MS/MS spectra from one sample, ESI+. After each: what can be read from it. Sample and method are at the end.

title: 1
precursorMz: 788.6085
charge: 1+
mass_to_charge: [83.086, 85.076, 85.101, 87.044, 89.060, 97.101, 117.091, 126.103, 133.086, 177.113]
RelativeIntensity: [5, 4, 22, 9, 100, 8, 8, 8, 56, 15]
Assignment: Tentatively CCCCCCCCCCCCCCCCOCCOCCOCCOCCOCCOCCOCCOCCOCCOCCOCCOCCO or a related isomer (C40H82O13, [M+NH4]+). Likely class: Organooxygen compounds. Observed at 11.8 min.
Possible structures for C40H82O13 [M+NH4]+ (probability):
CCCCCCCCCCCCCCCCOCCOCCOCCOCCOCCOCCOCCOCCOCCOCCOCCOCCO, p=0.38
CCCCCCCCC(CCCCCC)COCCOCCOCCOCCOCCOCCOCCOCCOCCOCCOCCOCCO, p=0.05
CCCCCCCCCCCCC(CC)COCCOCCOCCOCCOCCOCCOCCOCCOCCOCCOCCOCCO, p=0.04
other, p=0.53
Assigned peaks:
177.113 C8H17O4+
133.086 C6H13O3+
117.091 C6H13O2+
97.101 C7H13+
89.060 C4H9O2+
87.044 C4H7O2+
85.101 C6H13+
83.086 C6H11+

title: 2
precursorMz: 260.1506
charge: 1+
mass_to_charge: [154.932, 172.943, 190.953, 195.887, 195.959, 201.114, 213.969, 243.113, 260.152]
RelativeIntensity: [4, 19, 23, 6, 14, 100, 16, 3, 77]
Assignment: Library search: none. No formula scored well. Observed at 0.9 min.

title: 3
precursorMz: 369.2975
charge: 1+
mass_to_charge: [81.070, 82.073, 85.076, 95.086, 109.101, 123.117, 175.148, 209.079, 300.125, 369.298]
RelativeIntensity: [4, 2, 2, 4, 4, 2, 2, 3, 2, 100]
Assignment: Tentatively 2-[2-(2-tetradecoxyethoxy)ethoxy]ethanol, CCCCCCCCCCCCCCOCCOCCOCCO or a related isomer (C20H42O4, [M+Na]+). Likely class: Organooxygen compounds. This ion alone may not settle the call. Observed at 11.4 min.
Assigned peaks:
369.298 C20H42NaO4+ (precursor)
175.148 C13H19+
123.117 C9H15+
109.101 C8H13+
95.086 C7H11+
81.070 C6H9+

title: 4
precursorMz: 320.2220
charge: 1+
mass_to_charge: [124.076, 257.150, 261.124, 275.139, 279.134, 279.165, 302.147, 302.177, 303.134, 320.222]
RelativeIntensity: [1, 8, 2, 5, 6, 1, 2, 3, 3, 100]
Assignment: Ion formula probably C19H30NO3+. Observed at 3.1 min.

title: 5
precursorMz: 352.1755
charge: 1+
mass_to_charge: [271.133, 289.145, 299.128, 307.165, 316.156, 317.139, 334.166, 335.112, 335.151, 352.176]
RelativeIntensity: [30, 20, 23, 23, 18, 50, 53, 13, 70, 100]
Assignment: Composition C18H26NO6+; not identified further. Observed at 4.5 min.
Assigned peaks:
352.176 C18H26NO6+ (precursor)
334.166 C18H24NO5+ loss of H2O
317.139 C18H21O5+ loss of H2O + NH3
299.128 C18H19O4+ loss of 2 H2O + NH3
271.133 C17H19O3+ loss of CH7NO3

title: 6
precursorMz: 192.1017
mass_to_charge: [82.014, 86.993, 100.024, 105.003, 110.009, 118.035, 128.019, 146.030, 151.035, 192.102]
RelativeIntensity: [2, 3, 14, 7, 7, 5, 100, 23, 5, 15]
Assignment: Ion formula probably C11H14NO2+. This ion alone may not settle the call. Some main peaks are unassigned, so the spectrum may be mixed. Observed at 0.7 min.

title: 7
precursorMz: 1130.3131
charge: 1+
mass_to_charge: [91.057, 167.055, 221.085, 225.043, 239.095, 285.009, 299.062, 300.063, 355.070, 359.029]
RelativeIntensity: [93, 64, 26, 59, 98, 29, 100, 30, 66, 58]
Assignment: Likely siloxane background ion. Observed at 11.6 min.

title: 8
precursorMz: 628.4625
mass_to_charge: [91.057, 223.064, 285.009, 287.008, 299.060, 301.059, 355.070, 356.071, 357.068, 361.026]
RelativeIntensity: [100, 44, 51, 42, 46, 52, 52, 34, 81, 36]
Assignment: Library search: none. No formula scored well. Observed at 11.1 min.

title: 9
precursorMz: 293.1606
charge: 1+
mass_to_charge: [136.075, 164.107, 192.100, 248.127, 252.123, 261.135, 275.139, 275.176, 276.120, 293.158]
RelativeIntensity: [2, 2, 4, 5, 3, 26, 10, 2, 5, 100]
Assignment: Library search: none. No formula scored well. Precursor loses CH4O to 261.135. Observed at 3.0 min.

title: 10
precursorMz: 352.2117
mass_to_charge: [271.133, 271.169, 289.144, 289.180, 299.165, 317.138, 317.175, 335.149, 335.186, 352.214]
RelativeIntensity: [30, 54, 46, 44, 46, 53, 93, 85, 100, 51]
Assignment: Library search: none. No formula scored well. Precursor loses NH3 to 335.186, H2O + NH3 to 317.175. Observed at 6.9 min.

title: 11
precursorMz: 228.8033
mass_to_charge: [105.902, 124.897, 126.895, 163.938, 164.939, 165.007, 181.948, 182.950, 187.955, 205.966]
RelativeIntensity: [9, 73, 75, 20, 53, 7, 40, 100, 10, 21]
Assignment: Likely inorganic or metal-containing ion. Observed at 0.7 min.

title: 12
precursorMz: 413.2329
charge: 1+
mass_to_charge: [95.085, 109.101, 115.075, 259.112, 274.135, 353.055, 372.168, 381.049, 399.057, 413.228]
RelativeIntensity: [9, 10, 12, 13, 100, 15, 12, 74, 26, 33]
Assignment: Ion formula probably C20H38NaO5S+. This scan alone may not settle the call. Some main peaks are unassigned, so the spectrum may be mixed. Observed at 11.0 min.

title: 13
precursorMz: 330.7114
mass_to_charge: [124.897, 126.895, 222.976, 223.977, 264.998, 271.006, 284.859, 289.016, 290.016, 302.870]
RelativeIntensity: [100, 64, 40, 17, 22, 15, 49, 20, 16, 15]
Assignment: Likely inorganic or metal-containing ion. Observed at 0.7 min.

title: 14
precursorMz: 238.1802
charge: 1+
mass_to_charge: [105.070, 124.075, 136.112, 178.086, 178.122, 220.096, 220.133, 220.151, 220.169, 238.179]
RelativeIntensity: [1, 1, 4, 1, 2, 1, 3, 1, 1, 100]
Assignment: Composition C14H24NO2+; not identified further. Observed at 3.8 min.

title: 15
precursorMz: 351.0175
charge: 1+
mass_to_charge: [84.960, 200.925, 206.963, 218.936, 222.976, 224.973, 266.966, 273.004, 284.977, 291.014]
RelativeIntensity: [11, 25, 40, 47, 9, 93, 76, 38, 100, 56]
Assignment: Likely inorganic or metal-containing ion. Observed at 0.7 min.

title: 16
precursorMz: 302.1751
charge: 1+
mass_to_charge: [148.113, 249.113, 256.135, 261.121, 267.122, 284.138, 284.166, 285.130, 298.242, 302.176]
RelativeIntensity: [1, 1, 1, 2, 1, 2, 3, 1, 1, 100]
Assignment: Likely formula C18H23NO3 ([M+H]+, ion C18H24NO3+). Observed at 3.2 min.

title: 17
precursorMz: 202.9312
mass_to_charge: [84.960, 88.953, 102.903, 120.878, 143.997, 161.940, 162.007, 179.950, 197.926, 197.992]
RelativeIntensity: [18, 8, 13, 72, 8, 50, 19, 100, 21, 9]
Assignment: Likely inorganic or metal-containing ion. Observed at 0.8 min.

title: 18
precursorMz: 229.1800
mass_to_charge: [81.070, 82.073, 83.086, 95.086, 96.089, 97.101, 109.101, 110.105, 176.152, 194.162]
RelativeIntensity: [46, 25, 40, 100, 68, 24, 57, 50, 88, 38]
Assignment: Likely formula C13H24O3 ([M+H]+, ion C13H25O3+). Some main peaks are unassigned, so the spectrum may be mixed. Observed at 8.2 min.

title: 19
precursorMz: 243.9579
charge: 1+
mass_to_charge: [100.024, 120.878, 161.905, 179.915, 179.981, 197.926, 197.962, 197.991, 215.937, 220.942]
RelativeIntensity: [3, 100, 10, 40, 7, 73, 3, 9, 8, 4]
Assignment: Likely inorganic or metal-containing ion. Observed at 0.8 min.

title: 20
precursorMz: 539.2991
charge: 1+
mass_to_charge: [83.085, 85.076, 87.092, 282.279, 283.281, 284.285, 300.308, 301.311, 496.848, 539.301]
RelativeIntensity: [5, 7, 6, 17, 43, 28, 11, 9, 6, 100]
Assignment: Ion formula probably C30H44NaO7+. This ion alone may not settle the call. Observed at 11.7 min.

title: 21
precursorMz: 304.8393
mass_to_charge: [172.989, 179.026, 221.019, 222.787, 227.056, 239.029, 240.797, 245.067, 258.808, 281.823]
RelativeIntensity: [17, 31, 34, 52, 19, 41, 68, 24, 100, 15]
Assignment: Likely inorganic or metal-containing ion. Observed at 0.7 min.

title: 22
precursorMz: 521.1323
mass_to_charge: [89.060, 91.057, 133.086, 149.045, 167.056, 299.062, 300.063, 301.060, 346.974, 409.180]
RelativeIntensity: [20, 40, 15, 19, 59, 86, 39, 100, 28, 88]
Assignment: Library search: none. No formula scored well. Low-mass fragments fit 133.086 C6H13O3+, 89.060 C4H9O2+. Commonly read as 89.060 (polyethylene glycol unit), though other structures fit. Observed at 11.2 min.

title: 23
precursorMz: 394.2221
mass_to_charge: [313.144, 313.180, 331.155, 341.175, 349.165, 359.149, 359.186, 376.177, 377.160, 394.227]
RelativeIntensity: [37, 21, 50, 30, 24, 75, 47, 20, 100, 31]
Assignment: Likely formula C21H28O6 ([M+NH4]+, ion C21H32NO6+). Observed at 6.0 min.
Assigned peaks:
359.186 C21H27O5+ loss of H2O + NH3
349.165 C19H25O6+ loss of C2H7N
341.175 C21H25O4+ loss of 2 H2O + NH3
331.155 C19H23O5+ loss of C2H9NO
313.180 C20H25O3+ loss of CH7NO3
313.144 C19H21O4+ loss of C2H11NO2

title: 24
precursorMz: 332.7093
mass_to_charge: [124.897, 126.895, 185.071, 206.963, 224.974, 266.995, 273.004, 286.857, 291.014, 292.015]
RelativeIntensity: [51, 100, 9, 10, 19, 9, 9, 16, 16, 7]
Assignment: Likely inorganic or metal-containing ion. Observed at 0.7 min.

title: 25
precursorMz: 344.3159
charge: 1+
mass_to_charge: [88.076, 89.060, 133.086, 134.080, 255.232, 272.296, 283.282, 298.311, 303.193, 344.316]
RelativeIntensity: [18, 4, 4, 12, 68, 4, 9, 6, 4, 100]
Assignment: Likely formula C20H41NO3 ([M+H]+, ion C20H42NO3+). Likely class: Carboxylic acids and derivatives. Observed at 10.2 min.
Possible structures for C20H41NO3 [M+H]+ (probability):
CCCCCCCCCCCCCCCCNC(C(=O)O)C(C)O, p=0.28
other, p=0.72
Assigned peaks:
344.316 C20H42NO3+ (precursor)
298.311 C19H40NO+ loss of CH2O2
272.296 C17H38NO+ loss of C3H4O2
255.232 C16H31O2+ loss of C4H11NO
134.080 C5H12NO3+
88.076 C4H10NO+

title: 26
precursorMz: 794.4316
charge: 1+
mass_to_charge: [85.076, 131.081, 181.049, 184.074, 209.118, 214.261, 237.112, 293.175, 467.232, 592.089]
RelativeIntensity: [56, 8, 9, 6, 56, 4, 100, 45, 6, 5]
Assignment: Ion formula probably C41H64NO14+. Observed at 11.0 min.
Assigned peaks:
293.175 C17H25O4+
237.112 C13H17O4+
209.118 C12H17O3+
181.049 C9H9O4+

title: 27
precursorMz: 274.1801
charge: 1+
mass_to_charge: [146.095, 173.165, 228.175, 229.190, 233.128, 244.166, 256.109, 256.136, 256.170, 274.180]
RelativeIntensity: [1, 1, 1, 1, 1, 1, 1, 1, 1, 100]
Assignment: Ion formula probably C17H24NO2+. Observed at 4.3 min.

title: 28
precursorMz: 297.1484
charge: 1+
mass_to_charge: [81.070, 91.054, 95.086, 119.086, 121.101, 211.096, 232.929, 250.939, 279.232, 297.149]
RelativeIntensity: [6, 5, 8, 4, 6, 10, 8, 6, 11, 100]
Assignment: Composition C19H21O3+; not identified further. Observed at 9.8 min.
Assigned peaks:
297.149 C19H21O3+ (precursor)
121.101 C9H13+
119.086 C9H11+
95.086 C7H11+
91.054 C7H7+
81.070 C6H9+

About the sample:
Source given for the study: environmental samples
Acquired on: Q Exactive
Extract: solid phase extraction (PPL), methanol
Material: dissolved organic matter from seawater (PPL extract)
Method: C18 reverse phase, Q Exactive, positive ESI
Project: Lab ETNP 2017 and 2018
Keywords: DOM, marine metabolomes
MassIVE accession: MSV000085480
